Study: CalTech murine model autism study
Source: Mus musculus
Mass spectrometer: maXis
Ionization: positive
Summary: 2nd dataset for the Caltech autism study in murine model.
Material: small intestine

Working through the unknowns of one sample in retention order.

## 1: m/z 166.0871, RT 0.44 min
very strong (over 50%): 120.0816 [C8H10N+ phenylalanine immonium] 166.0866 [precursor]. medium (5 to 20%): 84.9605 121.0844 131.0512. weak (up to 5%): 103.0546 125.9884 143.9972 162.0078.
Result: Likely Phenylalanine, NC(Cc1ccccc1)C(=O)O (C9H11NO2, [M+H]+). A better scan would help confirm this.
Candidates for C9H11NO2 [M+H]+, with the chance of each: Phenylalanine, NC(Cc1ccccc1)C(=O)O: 0.83 | none of these: 0.17

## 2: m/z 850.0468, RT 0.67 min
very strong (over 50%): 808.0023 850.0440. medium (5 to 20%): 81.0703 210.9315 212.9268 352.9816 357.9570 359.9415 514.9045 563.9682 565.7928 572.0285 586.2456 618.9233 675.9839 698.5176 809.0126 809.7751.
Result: Losses from the precursor: C3H6 to 808.0023.

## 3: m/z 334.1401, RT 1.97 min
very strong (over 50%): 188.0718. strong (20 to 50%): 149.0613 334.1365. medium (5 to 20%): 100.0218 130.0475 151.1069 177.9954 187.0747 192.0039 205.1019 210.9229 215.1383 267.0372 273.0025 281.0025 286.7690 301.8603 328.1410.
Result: Likely formula C16H19N3O5 ([M+H]+, ion C16H20N3O5+).

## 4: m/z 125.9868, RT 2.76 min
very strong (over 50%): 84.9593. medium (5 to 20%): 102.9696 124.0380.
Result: Reads as inorganic or metal-containing ion. A better scan would help confirm this.

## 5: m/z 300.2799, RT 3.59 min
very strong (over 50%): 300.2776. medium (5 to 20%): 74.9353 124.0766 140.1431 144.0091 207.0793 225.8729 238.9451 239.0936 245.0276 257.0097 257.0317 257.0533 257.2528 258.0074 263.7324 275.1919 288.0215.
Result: No annotation.

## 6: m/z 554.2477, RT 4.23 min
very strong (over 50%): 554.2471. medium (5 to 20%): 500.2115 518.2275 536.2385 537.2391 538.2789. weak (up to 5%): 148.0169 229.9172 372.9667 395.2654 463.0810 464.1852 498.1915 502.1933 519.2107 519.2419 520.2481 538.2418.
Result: Losses from the precursor: H2O to 536.2385, H2O + NH3 to 519.2107, 2 H2O to 518.2275.

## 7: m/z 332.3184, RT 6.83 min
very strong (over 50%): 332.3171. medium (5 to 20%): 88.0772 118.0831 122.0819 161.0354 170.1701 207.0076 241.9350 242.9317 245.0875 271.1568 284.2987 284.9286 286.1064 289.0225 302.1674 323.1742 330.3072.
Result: Tentative composition C19H42NO3+. A better scan would help confirm this.

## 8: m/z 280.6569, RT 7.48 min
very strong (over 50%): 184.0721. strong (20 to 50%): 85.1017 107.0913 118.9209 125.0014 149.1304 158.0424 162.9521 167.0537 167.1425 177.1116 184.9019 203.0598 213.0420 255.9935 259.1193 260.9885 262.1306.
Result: Reads as inorganic or metal-containing ion. A better scan would help confirm this.

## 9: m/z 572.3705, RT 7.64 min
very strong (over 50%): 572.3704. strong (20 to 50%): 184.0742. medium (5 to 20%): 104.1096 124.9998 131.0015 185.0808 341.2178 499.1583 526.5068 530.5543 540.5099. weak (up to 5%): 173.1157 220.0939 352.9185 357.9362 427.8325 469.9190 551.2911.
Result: The ion is C30H55NO7P+.

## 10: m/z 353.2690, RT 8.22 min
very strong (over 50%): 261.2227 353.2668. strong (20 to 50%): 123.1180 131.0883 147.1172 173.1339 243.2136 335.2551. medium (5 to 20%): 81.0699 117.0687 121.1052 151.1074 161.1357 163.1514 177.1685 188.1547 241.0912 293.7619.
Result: Tentatively the lipid MG 18:3 (C21H36O4, [M+H]+).

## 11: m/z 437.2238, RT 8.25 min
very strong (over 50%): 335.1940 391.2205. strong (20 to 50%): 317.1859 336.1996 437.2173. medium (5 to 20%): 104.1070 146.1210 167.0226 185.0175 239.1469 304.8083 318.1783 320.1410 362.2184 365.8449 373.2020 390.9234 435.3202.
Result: Unassigned.

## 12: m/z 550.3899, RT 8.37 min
very strong (over 50%): 184.0741 550.3850 [precursor]. medium (5 to 20%): 104.1092 163.0155 [C5H8O4P+] 175.1111 [C12H15O+] 307.8548 327.9880 367.3111 373.1290 416.4971 505.0607 512.2311 513.9965 527.4976 527.9802 532.3754 [C28H55NO6P+ loss of H2O] 537.0045 548.3585.
Result: Tentative composition C28H57NO7P+. Likely class: Glycerophospholipids.

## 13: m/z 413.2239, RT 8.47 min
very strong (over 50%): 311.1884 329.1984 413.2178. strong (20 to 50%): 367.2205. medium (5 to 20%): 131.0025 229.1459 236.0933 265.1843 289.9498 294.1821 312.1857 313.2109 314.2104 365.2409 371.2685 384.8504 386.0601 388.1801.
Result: Not annotated.

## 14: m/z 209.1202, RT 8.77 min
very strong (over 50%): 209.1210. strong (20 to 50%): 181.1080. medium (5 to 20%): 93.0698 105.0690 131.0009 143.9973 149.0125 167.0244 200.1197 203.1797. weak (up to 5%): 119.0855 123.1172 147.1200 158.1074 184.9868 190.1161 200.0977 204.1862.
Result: Unassigned.

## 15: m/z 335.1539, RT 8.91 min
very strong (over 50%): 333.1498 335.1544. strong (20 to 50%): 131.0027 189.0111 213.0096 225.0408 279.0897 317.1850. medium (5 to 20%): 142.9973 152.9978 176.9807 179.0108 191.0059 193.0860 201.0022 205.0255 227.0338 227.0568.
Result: Losses from the precursor: C4H8 to 279.0897.
